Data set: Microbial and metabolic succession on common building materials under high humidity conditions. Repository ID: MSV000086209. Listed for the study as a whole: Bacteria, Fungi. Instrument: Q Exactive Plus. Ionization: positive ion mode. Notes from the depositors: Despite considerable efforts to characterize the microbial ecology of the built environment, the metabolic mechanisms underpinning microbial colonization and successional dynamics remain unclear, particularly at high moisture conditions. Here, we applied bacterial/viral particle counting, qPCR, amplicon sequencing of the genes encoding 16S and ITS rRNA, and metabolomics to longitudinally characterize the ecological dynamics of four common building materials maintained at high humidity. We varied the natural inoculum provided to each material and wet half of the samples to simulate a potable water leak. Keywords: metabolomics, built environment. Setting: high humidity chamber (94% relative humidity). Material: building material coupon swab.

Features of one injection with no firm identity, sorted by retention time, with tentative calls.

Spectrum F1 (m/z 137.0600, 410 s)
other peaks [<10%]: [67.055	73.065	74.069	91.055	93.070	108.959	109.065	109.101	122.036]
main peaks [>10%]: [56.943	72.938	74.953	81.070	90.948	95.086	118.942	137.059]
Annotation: Likely inorganic or metal-containing ion. Estimated probability 0.80.

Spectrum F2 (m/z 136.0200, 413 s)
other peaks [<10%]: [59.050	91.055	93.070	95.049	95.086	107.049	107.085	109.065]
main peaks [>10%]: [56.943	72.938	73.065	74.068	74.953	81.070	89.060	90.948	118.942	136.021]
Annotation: Not annotated.

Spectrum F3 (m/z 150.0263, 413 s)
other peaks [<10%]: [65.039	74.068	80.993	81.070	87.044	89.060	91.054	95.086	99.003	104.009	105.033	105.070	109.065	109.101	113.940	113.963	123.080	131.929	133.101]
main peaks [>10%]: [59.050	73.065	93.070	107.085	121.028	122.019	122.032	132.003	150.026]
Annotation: Ion formula C8H5O3+; adduct and structure open. What was isolated is the M+1 isotope of that ion.

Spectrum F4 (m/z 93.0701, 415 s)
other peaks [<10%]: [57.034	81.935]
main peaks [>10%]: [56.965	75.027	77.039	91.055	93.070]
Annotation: Ion formula C7H9+; adduct and structure open. This scan alone may not settle the call. Much of the strong signal is not assigned to this ion.

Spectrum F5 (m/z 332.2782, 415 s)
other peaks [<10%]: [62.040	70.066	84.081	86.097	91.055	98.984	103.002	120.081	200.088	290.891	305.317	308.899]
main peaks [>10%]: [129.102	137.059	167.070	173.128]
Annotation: Low-mass fragments fit 129.102 C6H13N2O+, 120.081 C8H10N+, 86.097 C5H12N+, 84.081 C5H10N+, 70.066 C4H8N+.

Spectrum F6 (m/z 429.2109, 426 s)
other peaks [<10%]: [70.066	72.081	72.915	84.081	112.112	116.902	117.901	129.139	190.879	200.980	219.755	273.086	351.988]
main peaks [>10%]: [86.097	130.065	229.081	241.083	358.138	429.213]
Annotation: Low-mass fragments fit 130.065 C9H8N+, 112.112 C7H14N+, 86.097 C5H12N+, 84.081 C5H10N+, 72.081 C4H10N+, 70.066 C4H8N+. Commonly read as 130.065 (indole methylene), 86.097 (leucine or isoleucine immonium), though other structures fit. Ranked ion formulas (unconfirmed): C22H29N4O5+ 0.12.

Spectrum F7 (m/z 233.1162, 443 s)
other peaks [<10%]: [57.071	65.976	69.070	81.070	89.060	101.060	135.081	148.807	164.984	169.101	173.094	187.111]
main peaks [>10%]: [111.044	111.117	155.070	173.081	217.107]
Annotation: Ion formula C14H17O3+; adduct and structure open. This scan alone may not settle the call. Much of the strong signal is not assigned to this ion.

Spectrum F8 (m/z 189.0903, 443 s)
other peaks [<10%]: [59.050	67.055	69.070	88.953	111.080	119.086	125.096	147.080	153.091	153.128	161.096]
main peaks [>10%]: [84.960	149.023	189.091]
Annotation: Best ion formula, uncertain: C12H13O2+. Much of the strong signal is not assigned to this ion.

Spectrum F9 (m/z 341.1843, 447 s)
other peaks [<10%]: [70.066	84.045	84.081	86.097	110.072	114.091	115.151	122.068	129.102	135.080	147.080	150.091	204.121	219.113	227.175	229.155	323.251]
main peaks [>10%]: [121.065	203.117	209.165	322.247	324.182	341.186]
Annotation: Best ion formula, uncertain: C20H25N2O3+. Estimated probability 0.65.
Assigned peaks: 341.186 C20H25N2O3+ (precursor); 324.182 C20H24N2O2+•; 219.113 C12H15N2O2+; 209.165 C12H21N2O+; 203.117 C12H15N2O+; 150.091 C9H12NO+; 135.080 C9H11O+; 121.065 C8H9O+; 86.097 C5H12N+

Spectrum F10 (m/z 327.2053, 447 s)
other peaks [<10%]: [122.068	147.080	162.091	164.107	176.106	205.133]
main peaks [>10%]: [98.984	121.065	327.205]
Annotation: Best ion formula, uncertain: C20H27N2O2+. Estimated probability 0.67.
Assigned peaks: 327.205 C20H27N2O2+ (precursor); 147.080 C10H11O+; 121.065 C8H9O+
Candidates for C20H26N2O2 [M+H]+, with the chance of each: COc1ccc(CC2CNC(Cc3ccc(OC)cc3)CN2)cc1 (in silico): 0.16; other: 0.84

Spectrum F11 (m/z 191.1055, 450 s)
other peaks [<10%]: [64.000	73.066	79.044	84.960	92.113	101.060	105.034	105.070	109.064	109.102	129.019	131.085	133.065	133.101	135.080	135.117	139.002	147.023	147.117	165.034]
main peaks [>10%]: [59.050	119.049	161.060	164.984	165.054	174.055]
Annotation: C12H15O2+; most likely C12H14O2 as [M+H]+. No structure assigned. Estimated probability 0.79.
Assigned peaks: 161.060 C10H9O2+; 147.117 C11H15+; 135.117 C10H15+; 135.080 C9H11O+; 133.101 C10H13+; 133.065 C9H9O+; 131.085 C10H11+; 119.049 C8H7O+; 105.070 C8H9+; 105.034 C7H5O+; 101.060 C5H9O2+; 59.050 C3H7O+

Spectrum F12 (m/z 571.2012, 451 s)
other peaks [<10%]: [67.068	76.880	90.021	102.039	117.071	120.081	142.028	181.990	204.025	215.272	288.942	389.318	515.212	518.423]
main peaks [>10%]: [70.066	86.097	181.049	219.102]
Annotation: Low-mass fragments fit 120.081 C8H10N+, 86.097 C5H12N+, 70.066 C4H8N+. Commonly read as 86.097 (leucine or isoleucine immonium), though other structures fit.

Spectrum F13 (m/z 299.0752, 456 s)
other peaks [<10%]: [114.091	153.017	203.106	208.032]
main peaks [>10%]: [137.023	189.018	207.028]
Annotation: Best ion formula, uncertain: C13H15O8+. Estimated probability 0.58.
Assigned peaks: 207.028 C10H7O5+; 137.023 C7H5O3+

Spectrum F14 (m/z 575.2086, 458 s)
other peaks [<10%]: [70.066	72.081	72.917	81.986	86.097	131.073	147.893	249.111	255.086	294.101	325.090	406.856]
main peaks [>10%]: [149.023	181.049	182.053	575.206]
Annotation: Best ion formula, uncertain: C27H36NaO12+. Estimated probability 0.54.
Assigned peaks: 575.206 C27H36NaO12+ (precursor); 255.086 C12H15O6+; 249.111 C14H17O4+; 181.049 C9H9O4+; 149.023 C8H5O3+
Candidates for C27H36O12 [M+Na]+, with the chance of each: Lyoniside, COc1cc(C2c3c(cc(OC)c(O)c3OC)CC(CO)C2COC2OCC(O)C(O)C2O)cc(OC)c1O: 0.24; other: 0.76

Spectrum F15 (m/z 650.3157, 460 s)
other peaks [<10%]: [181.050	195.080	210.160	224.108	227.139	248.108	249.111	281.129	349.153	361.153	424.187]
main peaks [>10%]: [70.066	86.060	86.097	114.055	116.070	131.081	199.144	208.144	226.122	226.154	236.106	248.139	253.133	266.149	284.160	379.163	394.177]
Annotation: Low-mass fragments fit 131.081 C5H11N2O2+, 116.070 C5H10NO2+, 114.055 C5H8NO2+, 86.097 C5H12N+, 86.060 C4H8NO+, 70.066 C4H8N+. Commonly read as 86.097 (leucine or isoleucine immonium), 70.066 (proline immonium), though other structures fit. Ranked ion formulas (unconfirmed): C34H44N5O8+ 0.11.

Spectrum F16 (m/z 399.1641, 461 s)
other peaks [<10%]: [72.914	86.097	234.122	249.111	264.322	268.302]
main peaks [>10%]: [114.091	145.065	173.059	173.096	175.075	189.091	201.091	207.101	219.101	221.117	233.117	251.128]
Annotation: Best ion formula, uncertain: C19H27O9+. Estimated probability 0.68.
Assigned peaks: 251.128 C14H19O4+; 249.111 C14H17O4+; 233.117 C14H17O3+; 221.117 C13H17O3+; 219.101 C13H15O3+; 207.101 C12H15O3+; 201.091 C13H13O2+; 189.091 C12H13O2+; 175.075 C11H11O2+; 173.096 C12H13O+; 173.059 C11H9O2+; 145.065 C10H9O+

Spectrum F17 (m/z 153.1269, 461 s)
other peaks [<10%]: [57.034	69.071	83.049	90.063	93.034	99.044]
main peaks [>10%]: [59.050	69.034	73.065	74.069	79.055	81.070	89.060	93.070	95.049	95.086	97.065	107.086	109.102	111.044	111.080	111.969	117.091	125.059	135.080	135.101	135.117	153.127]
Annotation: C10H17O+; most likely C10H16O as [M+H]+. No structure assigned. Estimated probability 0.74.
Assigned peaks: 153.127 C10H17O+ (precursor); 135.117 C10H15+; 111.080 C7H11O+; 109.102 C8H13+; 107.086 C8H11+; 97.065 C6H9O+; 95.086 C7H11+; 95.049 C6H7O+; 93.070 C7H9+; 83.049 C5H7O+; 81.070 C6H9+; 79.055 C6H7+; 73.065 C4H9O+; 69.071 C5H9+; 69.034 C4H5O+; 59.050 C3H7O+; 57.034 C3H5O+
Candidates for C10H16O [M+H]+, with the chance of each: 1(7),8-p-Menthadien-2-ol, C=C1CCC(C(=C)C)CC1O: 0.07; Myrtenol, CC1(C)C2CC=C(CO)C1C2: 0.07; Verbenol, CC1=CC(O)C2CC1C2(C)C: 0.07; Pinocarveol, C=C1C(O)CC2CC1C2(C)C: 0.06; other: 0.73

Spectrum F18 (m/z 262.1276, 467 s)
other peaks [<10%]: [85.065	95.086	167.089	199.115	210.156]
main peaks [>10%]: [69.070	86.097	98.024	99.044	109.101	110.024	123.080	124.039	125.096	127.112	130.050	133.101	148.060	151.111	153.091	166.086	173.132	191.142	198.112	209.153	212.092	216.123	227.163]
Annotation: C11H20NO6+; most likely C11H19NO6 as [M+H]+. No structure assigned. Likely class: Carboxylic acids and derivatives. Estimated probability 0.74.
Assigned peaks: 216.123 C10H18NO4+; 212.092 C10H14NO4+; 198.112 C10H16NO3+; 166.086 C9H12NO2+; 153.091 C9H13O2+; 151.111 C10H15O+; 148.060 C5H10NO4+; 133.101 C10H13+; 130.050 C5H8NO3+; 127.112 C8H15O+; 125.096 C8H13O+; 124.039 C6H6NO2+; 123.080 C8H11O+; 110.024 C5H4NO2+; 109.101 C8H13+; 99.044 C5H7O2+; 98.024 C4H4NO2+; 95.086 C7H11+; 86.097 C5H12N+; 85.065 C5H9O+; 69.070 C5H9+
Candidates for C11H19NO6 [M+H]+, with the chance of each: Leucinopine, CC(C)CC(NC(CCC(=O)O)C(=O)O)C(=O)O: 0.10; Isoleucinopine, CCC(C)C(NC(CCC(=O)O)C(=O)O)C(=O)O: 0.06; 2-nitroundecanedioic acid, O=C(O)CCCCCCCCC(C(=O)O)[N+](=O)[O-]: 0.04; other: 0.80

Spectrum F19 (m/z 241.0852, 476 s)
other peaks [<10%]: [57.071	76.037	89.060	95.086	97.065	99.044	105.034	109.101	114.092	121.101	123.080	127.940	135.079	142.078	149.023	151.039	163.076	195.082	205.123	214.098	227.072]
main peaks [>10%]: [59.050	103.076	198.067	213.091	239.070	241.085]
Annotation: Ion formula C15H13O3+; adduct and structure open.
